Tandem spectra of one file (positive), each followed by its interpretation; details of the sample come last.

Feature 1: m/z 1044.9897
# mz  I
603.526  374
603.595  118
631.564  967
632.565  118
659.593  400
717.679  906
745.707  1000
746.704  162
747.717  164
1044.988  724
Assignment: Ion formula probably C67H130NO6+. RT = 730 s.
Assigned peaks: 631.564: C41H75O4+; 659.593: C43H79O4+; 745.707: C49H93O4+; 746.704: C48H92NO4+; 1044.988: C67H130NO6+ (precursor)

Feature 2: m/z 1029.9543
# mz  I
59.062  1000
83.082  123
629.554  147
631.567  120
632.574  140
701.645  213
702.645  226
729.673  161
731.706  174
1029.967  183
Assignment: Ion formula probably C65H125N2O6+. Another ion of the same compound would help confirm this. RT = 723 s

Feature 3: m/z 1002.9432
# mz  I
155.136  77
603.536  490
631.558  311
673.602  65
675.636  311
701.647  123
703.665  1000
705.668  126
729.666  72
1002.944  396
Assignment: Ion formula C64H124NO6+; adduct and structure open. RT = 724 s

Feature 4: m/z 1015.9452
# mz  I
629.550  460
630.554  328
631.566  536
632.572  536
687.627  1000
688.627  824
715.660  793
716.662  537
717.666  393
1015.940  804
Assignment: Ion formula probably C65H124NO6+. RT = 721 s

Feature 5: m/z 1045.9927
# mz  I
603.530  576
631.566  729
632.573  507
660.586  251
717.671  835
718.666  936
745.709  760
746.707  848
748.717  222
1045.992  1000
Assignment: Ion formula C67H130NO6+; adduct and structure open. Class: Glycerolipids. What was isolated is the M+1 isotope of that ion. Estimated probability 0.94. RT = 730 s

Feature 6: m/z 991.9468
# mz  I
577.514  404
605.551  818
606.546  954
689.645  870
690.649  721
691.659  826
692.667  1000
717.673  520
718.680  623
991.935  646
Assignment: Ion formula C63H124NO6+; adduct and structure open. Class: Glycerolipids. What was isolated is the M+1 isotope of that ion. Estimated probability 0.98. RT = 727 s

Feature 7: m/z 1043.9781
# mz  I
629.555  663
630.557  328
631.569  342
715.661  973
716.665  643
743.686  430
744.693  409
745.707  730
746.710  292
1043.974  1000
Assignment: Ion formula C67H128NO6+; adduct and structure open. Class: Glycerolipids. What was isolated is the M+1 isotope of that ion. Estimated probability 0.97. RT = 726 s

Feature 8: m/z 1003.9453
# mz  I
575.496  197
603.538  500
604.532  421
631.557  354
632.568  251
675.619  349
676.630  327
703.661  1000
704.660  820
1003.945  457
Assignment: Ion formula C64H124NO6+; adduct and structure open. What was isolated is the M+1 isotope of that ion. RT = 725 s

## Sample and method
Organism: Arabidopsis thaliana
Run details: genotype: transgenic line 133 (introduced gene); method: Q-TOF positive MS/MS
Title: Metabolomics Workbench ST000320 - GNPS - Single treatment gene impact on Arabidopsis metabolites
Keywords: Metabolomics Workbench, ST000320, Metabolomics
